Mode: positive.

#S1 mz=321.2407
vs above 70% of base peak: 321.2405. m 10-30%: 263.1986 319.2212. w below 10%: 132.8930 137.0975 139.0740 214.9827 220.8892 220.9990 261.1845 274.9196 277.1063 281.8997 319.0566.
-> Ion formula probably C20H33O3+. This scan alone may not settle the call. Retention time: 446 s.

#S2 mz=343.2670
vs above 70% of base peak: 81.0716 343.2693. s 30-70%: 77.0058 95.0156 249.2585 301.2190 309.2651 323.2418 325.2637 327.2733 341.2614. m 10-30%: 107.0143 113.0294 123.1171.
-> Neutral losses: C3H6 to 301.2190. By mass alone: 123.1171 C9H15+. No formula scored well. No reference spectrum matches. Retention time: 469 s.

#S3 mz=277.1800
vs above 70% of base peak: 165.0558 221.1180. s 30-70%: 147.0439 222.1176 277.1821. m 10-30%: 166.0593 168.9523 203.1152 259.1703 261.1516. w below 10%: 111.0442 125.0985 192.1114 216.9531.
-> Composition C17H25O3+; not identified further. This scan alone may not settle the call. Retention time: 445 s.

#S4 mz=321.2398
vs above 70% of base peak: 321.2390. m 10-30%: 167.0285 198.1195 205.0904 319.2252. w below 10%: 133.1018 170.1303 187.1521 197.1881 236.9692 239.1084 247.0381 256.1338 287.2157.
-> Ion formula probably C18H34NaO3+. Another ion of the same compound would help confirm this. Retention time: 441 s.

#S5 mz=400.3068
vs above 70% of base peak: 271.1554 [C14H23O5+]. m 10-30%: 89.0607 121.0646 [C8H9O+] 122.0724 [C8H10O+•] 143.0145 145.0421 272.1607 283.2644 [C18H35O2+] 297.3022 383.2751. w below 10%: 80.9480 133.0882 159.9326 325.1732.
-> Ion formula probably C22H42NO5+. This spectrum alone may not be enough to confirm it. Retention time: 485 s.
Ranked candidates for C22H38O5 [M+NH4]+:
  Triton X-45(n=4), CC(C)(C)CC(C)(C)c1ccc(OCCOCCOCCOCCO)cc1: 0.30
  none of these: 0.70

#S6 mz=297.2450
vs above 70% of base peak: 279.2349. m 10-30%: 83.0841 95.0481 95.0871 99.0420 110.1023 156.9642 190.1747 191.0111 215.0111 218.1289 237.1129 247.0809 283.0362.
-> Neutral losses: H2O to 279.2349. No formula scored well. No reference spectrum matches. Retention time: 470 s.

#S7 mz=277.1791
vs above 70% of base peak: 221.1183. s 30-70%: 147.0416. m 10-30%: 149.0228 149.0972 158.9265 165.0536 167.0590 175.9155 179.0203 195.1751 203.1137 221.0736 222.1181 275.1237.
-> Ion formula probably C17H25O3+. Retention time: 445 s.

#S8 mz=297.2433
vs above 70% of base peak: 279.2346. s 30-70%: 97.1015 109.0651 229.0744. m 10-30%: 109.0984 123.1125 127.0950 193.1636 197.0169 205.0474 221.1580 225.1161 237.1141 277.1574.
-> Ion formula probably C18H33O3+. Much of the strong signal is not assigned to this ion. Retention time: 471 s.

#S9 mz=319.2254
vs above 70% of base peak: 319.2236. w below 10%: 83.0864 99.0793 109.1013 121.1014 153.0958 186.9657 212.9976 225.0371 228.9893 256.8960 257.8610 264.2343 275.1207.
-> Ion formula probably C18H32NaO3+. Another ion of the same compound would help confirm this. Retention time: 463 s.

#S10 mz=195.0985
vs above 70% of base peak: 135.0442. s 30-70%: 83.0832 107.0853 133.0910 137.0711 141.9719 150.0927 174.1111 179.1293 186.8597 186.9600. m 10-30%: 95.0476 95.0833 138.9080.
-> By mass alone: 137.0711 C7H9N2O+. No formula scored well. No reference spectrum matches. Retention time: 478 s.

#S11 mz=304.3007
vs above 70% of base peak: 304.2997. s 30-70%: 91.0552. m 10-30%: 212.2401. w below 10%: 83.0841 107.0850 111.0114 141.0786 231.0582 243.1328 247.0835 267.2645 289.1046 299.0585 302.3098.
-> [M]+ of C21H38N; a weak lead is Benzododecinium, CCCCCCCCCCCC[N+](C)(C)Cc1ccccc1 or something close to it. Retention time: 450 s.

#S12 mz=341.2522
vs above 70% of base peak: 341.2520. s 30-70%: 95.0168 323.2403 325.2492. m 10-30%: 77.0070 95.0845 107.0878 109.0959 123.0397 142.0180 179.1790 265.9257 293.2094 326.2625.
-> Neutral losses: H2O to 323.2403. No formula scored well. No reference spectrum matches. Retention time: 441 s.

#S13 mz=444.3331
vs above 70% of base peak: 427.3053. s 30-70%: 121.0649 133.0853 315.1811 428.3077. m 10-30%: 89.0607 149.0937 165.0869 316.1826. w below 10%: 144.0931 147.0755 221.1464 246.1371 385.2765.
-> Neutral losses: NH3 to 427.3053. By mass alone: 147.0755 C5H11N2O3+, 121.0649 C8H9O+. No formula scored well. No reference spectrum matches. Retention time: 486 s.

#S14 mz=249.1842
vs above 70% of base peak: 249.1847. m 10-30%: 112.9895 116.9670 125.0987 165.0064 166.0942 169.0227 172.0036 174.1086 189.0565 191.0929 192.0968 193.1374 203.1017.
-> Ion formula probably C16H25O2+. This scan alone may not settle the call. Much of the strong signal is not assigned to this ion. Retention time: 471 s.

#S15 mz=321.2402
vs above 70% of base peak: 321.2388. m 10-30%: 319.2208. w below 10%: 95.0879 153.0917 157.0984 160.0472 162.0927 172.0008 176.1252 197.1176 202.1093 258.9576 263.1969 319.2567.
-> Composition C18H34NaO3+; not identified further. Another ion of the same compound would help confirm this. Retention time: 450 s.

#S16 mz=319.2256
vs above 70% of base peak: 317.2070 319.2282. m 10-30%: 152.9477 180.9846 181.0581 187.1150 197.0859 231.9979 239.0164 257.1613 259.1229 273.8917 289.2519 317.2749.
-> Ion formula probably C20H31O3+. This scan alone may not settle the call. Much of the strong signal is not assigned to this ion. Retention time: 484 s.

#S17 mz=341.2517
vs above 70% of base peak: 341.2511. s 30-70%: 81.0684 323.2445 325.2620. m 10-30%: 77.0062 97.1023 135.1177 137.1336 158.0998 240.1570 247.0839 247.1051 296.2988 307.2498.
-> No formula scored well. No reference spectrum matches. Retention time: 442 s.

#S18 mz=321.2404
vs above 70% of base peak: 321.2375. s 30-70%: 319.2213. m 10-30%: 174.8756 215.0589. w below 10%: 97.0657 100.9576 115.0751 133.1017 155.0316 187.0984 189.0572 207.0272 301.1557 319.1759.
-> No formula scored well. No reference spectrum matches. Retention time: 448 s.

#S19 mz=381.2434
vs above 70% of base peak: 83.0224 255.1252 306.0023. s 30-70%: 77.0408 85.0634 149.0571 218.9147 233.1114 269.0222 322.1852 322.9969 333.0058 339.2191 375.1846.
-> No formula scored well. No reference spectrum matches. Retention time: 435 s.

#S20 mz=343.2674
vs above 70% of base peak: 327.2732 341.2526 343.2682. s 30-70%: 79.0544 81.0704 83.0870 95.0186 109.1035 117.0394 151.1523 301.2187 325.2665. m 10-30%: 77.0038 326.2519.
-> By mass alone: 81.0704 C6H9+, 79.0544 C6H7+. No formula scored well. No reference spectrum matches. Retention time: 468 s.

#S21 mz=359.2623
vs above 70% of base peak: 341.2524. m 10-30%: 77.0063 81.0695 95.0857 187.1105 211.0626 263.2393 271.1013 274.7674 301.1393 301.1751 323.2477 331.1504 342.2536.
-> Neutral losses: H2O to 341.2524. By mass alone: 95.0857 C7H11+, 81.0695 C6H9+. Tentative formulas, best first: C20H39O3S+ 0.12. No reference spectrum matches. Retention time: 449 s.

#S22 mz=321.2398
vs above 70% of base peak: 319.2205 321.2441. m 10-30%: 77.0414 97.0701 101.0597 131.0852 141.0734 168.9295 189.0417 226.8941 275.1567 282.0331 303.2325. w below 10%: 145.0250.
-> By mass alone: 101.0597 C5H9O2+. No formula scored well. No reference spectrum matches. Retention time: 473 s.

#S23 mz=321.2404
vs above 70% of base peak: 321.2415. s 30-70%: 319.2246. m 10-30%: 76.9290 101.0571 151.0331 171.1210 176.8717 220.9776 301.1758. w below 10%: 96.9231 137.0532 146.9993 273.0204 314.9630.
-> Ion formula probably C20H33O3+. This scan alone may not settle the call. Retention time: 453 s.

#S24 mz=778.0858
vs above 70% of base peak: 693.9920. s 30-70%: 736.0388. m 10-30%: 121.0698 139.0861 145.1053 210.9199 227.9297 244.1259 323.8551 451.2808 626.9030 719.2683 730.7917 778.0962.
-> Neutral losses: C3H6 to 736.0388. No formula scored well. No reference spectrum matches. Retention time: 475 s.

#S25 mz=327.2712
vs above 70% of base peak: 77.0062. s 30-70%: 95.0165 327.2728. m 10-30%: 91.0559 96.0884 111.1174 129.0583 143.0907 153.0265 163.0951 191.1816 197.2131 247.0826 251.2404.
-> By mass alone: 111.1174 C8H15+. No formula scored well. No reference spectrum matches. Retention time: 482 s.

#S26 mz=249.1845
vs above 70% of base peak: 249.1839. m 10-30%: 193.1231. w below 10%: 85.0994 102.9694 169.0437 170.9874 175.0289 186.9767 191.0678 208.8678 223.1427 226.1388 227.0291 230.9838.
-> Ion formula probably C16H25O2+. Retention time: 473 s.

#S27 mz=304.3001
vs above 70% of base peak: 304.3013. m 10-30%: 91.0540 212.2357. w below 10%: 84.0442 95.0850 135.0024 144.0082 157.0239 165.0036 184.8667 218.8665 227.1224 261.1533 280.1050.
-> Ion formula probably C21H38N+. Retention time: 452 s.

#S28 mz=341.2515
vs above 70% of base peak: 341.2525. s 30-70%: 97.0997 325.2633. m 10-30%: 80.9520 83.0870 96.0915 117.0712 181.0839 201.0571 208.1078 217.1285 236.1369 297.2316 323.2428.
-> No formula scored well. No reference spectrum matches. Retention time: 443 s.

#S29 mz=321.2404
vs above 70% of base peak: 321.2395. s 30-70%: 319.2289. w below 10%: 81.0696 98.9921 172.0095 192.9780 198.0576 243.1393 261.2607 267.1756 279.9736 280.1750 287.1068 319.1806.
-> By mass alone: 81.0696 C6H9+. No formula scored well. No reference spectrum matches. Retention time: 444 s.

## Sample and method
Mass spectrometer: maXis 4G
Sample metadata: run type: blank
Project: Nobel twin study blood plasma
